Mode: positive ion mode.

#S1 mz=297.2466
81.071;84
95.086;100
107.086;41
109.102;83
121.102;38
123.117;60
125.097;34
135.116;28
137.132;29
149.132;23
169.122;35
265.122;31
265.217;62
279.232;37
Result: Low-mass fragments fit 95.086 C7H11+, 81.071 C6H9+. Eluted at 6.8 min.

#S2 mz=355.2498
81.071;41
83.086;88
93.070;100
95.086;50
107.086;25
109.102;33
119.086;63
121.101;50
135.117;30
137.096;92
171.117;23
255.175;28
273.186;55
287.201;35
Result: Likely formula C20H34O5 ([M+H]+, ion C20H35O5+). A better scan would help confirm this. Confidence 0.78. Eluted at 6.9 min.
Peaks:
  287.201 C19H27O2+ loss of CH8O3
  273.186 C18H25O2+ loss of C2H10O3
  255.175 C18H23O+
  171.117 C13H15+
  137.096 C9H13O+
  135.117 C10H15+
  121.101 C9H13+
  119.086 C9H11+
  109.102 C8H13+
  107.086 C8H11+
  95.086 C7H11+
  93.070 C7H9+
  83.086 C6H11+
  81.071 C6H9+

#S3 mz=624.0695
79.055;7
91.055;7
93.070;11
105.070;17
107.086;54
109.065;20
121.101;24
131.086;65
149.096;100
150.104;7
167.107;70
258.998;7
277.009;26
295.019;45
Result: Low-mass fragments fit 131.086 C10H11+, 121.101 C9H13+, 109.065 C7H9O+, 107.086 C8H11+, 105.070 C8H9+, 93.070 C7H9+, 91.055 C7H7+, 79.055 C6H7+. Eluted at 6.9 min.

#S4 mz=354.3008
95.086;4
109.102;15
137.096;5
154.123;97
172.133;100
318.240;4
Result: [M+H]+ of C21H39NO3; a weak lead is 2-[1-[(dodecanoylamino)methyl]cyclohexyl]acetic acid, CCCCCCCCCCCC(=O)NCC1(CC(=O)O)CCCCC1 or something close to it. Confidence 0.50. Eluted at 6.9 min.
Structure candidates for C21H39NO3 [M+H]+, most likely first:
  2-[1-[(dodecanoylamino)methyl]cyclohexyl]acetic acid, CCCCCCCCCCCC(=O)NCC1(CC(=O)O)CCCCC1, p=50%
  other, p=50%
Peaks:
  172.133 C9H18NO2+
  154.123 C9H16NO+
  137.096 C9H13O+
  109.102 C8H13+

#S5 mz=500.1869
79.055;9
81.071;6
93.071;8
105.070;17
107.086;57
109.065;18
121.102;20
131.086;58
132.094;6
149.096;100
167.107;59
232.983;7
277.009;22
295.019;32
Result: Low-mass fragments fit 131.086 C10H11+, 121.102 C9H13+, 109.065 C7H9O+, 107.086 C8H11+, 105.070 C8H9+, 93.071 C7H9+, 81.071 C6H9+, 79.055 C6H7+. Eluted at 7.0 min.

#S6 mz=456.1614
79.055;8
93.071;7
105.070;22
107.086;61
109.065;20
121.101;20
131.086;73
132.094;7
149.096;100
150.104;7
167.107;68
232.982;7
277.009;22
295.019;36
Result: Low-mass fragments fit 131.086 C10H11+, 121.101 C9H13+, 109.065 C7H9O+, 107.086 C8H11+, 105.070 C8H9+, 93.071 C7H9+, 79.055 C6H7+. Eluted at 7.0 min.

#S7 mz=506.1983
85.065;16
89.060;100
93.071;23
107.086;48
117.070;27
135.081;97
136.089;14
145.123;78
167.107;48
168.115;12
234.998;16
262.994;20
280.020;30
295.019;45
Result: Tentative formulas, best first: C20H32N3O12+ (score 0.13, explains 96%). Low-mass fragments fit 135.081 C9H11O+, 117.070 C9H9+, 107.086 C8H11+, 93.071 C7H9+, 89.060 C4H9O2+, 85.065 C5H9O+. Often a marker: 89.060 (polyethylene glycol unit); isomers are possible. Eluted at 7.1 min.

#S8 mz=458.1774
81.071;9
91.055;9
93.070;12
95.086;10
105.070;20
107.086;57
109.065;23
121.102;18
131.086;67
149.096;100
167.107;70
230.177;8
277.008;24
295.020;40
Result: Tentative formulas, best first: C19H28N3O10+ (score 0.39, explains 87%). Low-mass fragments fit 131.086 C10H11+, 121.102 C9H13+, 109.065 C7H9O+, 107.086 C8H11+, 105.070 C8H9+, 95.086 C7H11+, 93.070 C7H9+, 91.055 C7H7+, 81.071 C6H9+. Eluted at 7.2 min.

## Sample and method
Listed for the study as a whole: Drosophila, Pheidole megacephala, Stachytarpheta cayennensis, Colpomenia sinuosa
Mass spectrometer: Q Exactive
Preparation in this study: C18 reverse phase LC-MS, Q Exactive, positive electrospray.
Sample metadata: material: seawater dissolved organic matter; extract: methanol (100%); latitude and longitude as deposited: 21.64 N, 158.07 W; method: C18 reverse phase, positive mode, Q Exactive
Project: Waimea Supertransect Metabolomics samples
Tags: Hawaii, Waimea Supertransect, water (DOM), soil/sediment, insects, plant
